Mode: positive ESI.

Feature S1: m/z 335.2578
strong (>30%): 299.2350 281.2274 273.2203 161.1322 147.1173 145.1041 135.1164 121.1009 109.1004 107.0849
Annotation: Composition C21H35O3+; not identified further. Elutes at 5.4 min.

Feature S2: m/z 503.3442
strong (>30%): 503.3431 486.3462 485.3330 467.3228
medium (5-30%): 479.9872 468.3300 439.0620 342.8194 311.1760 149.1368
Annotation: Precursor loses H2O to 485.3330, 2 H2O to 467.3228. Elutes at 5.4 min.

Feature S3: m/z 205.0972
strong (>30%): 146.0609 [C9H8NO+ loss of C2H5NO] 144.0809 [C10H10N+ loss of CH3NO2] 143.0715 132.0806 [C9H10N+ loss of C2H3NO2] 118.0653 [C8H8N+ loss of C3H5NO2]
medium (5-30%): 170.0616 142.0645 [C10H8N+ loss of CH5NO2] 130.0655 [C9H8N+ loss of C2H5NO2] 117.0673 115.0545 [C9H7+ loss of C2H6N2O2]
Annotation: Tentatively Tryptophan, NC(Cc1c[nH]c2ccccc12)C(=O)O (C11H12N2O2, [M+H]+). Likely class: Indoles and derivatives. Confidence 0.70. Elutes at 2.4 min.
Chance of each structure for C11H12N2O2 [M+H]+: Tryptophan, NC(Cc1c[nH]c2ccccc12)C(=O)O 0.70; not listed 0.30

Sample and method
Organism or sample type: Rattus norvegicus
MS platform: maXis
Method: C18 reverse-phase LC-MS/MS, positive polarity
Material: feces
Data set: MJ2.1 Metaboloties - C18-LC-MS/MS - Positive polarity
Keywords: MJ2.1 metabolites
